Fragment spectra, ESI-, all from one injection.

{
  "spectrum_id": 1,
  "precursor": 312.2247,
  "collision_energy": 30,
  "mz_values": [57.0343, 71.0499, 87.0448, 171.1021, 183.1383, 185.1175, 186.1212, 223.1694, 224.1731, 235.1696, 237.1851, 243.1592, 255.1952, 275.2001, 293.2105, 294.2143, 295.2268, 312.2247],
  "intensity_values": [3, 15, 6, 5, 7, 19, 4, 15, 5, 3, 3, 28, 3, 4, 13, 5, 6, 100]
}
Ion formula probably C18H31O4-. The selected precursor is its M+1 isotope peak. Observed at 4.1 min.

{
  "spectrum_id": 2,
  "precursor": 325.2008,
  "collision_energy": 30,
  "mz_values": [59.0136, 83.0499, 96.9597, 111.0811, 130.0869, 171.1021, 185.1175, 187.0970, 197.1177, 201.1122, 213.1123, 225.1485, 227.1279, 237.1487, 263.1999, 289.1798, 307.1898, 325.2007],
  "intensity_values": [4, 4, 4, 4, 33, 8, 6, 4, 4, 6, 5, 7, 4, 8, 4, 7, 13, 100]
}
The ion is C18H29O5-. Observed at 4.1 min.
Peak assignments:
  m/z 59.0136 C2H3O2-
  m/z 83.0499 C5H7O-
  m/z 111.0811 C7H11O-
  m/z 171.1021 C9H15O3- loss of C9H14O2
  m/z 185.1175 C10H17O3- loss of C8H12O2
  m/z 187.0970 C9H15O4- loss of C9H14O
  m/z 197.1177 C11H17O3- loss of C7H12O2
  m/z 201.1122 C10H17O4- loss of C8H12O
  m/z 213.1123 C11H17O4- loss of C7H12O
  m/z 225.1485 C13H21O3- loss of C5H8O2
  m/z 227.1279 C12H19O4- loss of C6H10O
  m/z 237.1487 C14H21O3- loss of C4H8O2
  m/z 263.1999 C17H27O2- loss of CH2O3
  m/z 289.1798 C18H25O3- loss of 2 H2O
  m/z 307.1898 C18H27O4- loss of H2O
  m/z 325.2007 C18H29O5- precursor

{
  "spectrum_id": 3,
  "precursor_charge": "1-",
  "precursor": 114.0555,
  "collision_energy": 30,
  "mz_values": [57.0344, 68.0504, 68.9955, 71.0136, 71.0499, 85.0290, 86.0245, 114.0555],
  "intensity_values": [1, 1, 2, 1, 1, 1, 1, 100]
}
The ion is C5H8NO2-. Likely class: Carboxylic acids and derivatives. Observed at 4.1 min.
Peak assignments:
  m/z 57.0344 C3H5O- loss of C2H3NO
  m/z 68.0504 C4H6N- loss of CH2O2
  m/z 71.0136 C3H3O2- loss of C2H5N
  m/z 71.0499 C4H7O- loss of HNCO
  m/z 85.0290 C4H5O2- loss of CH3N
  m/z 86.0245 C3H4NO2- loss of C2H4
  m/z 114.0555 C5H8NO2- precursor

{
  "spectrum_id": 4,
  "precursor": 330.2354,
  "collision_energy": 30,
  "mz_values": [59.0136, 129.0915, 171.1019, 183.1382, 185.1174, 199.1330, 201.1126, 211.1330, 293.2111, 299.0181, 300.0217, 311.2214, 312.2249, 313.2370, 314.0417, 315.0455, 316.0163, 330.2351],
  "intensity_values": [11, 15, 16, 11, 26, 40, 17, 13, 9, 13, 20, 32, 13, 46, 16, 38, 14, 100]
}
Likely formula C18H34O5 ([M-H]-, ion C18H33O5-). The selected precursor is its M+1 isotope peak. Observed at 4.1 min.

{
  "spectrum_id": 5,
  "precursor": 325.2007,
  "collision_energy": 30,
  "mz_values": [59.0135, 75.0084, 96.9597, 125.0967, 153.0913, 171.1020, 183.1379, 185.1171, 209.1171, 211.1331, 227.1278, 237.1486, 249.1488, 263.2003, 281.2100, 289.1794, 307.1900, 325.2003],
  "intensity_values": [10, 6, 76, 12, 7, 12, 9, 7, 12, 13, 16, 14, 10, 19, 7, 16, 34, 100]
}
The ion is C18H29O5-. Observed at 4.2 min.
Peak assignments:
  m/z 59.0135 C2H3O2-
  m/z 75.0084 C2H3O3-
  m/z 125.0967 C8H13O-
  m/z 153.0913 C9H13O2- loss of C9H16O3
  m/z 171.1020 C9H15O3- loss of C9H14O2
  m/z 183.1379 C11H19O2- loss of C7H10O3
  m/z 185.1171 C10H17O3- loss of C8H12O2
  m/z 209.1171 C12H17O3- loss of C6H12O2
  m/z 211.1331 C12H19O3- loss of C6H10O2
  m/z 227.1278 C12H19O4- loss of C6H10O
  m/z 237.1486 C14H21O3- loss of C4H8O2
  m/z 249.1488 C15H21O3- loss of C3H8O2
  m/z 263.2003 C17H27O2- loss of CH2O3
  m/z 289.1794 C18H25O3- loss of 2 H2O
  m/z 307.1900 C18H27O4- loss of H2O
  m/z 325.2003 C18H29O5- precursor

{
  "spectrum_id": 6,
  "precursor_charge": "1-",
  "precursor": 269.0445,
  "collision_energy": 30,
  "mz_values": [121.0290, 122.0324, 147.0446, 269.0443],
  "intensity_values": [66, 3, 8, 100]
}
Tentatively Apigenin, O=c1cc(-c2ccc(O)cc2)oc2cc(O)cc(O)c12 or a related isomer (C15H10O5, [M-H]-). The spectrum may be mixed. Observed at 4.1 min.
Ranked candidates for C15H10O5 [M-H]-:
  0.47 Apigenin, O=c1cc(-c2ccc(O)cc2)oc2cc(O)cc(O)c12
  0.06 2-(2,3,4-trihydroxyphenyl)chromen-4-one, O=c1cc(-c2ccc(O)c(O)c2O)oc2ccccc12
  0.47 other
Peak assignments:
  m/z 121.0290 C7H5O2- loss of C8H4O3
  m/z 269.0443 C15H9O5- precursor

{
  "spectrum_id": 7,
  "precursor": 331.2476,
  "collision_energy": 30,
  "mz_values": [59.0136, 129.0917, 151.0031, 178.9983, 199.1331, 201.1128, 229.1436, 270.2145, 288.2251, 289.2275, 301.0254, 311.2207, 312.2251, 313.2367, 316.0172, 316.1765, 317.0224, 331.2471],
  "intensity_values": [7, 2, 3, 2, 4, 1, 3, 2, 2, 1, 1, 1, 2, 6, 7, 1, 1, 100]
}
The ion is C18H35O5-. Observed at 4.2 min.

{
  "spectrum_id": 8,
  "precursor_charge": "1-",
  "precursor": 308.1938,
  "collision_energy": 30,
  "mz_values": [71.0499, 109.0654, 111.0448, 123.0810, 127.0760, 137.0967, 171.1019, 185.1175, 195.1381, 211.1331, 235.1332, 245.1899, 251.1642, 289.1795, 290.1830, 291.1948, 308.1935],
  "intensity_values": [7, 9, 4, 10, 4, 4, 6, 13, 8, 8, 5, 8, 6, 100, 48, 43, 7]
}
By mass alone: 171.1019 C9H15O3-, 123.0810 C8H11O-, 109.0654 C7H9O-, 71.0499 C4H7O-. Observed at 4.0 min.

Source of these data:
Source: Medicago sativa (alfalfa silage)
Instrument: Thermo Orbitrap Exploris 120
Study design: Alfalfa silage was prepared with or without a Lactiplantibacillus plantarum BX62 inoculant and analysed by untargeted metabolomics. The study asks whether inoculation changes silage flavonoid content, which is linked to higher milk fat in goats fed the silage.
Sample: material: alfalfa silage; method: negative mode; treatment: Lactiplantibacillus plantarum BX62 inoculation; sample source: BX62 Silage; factor: BX62 inoculation
Project: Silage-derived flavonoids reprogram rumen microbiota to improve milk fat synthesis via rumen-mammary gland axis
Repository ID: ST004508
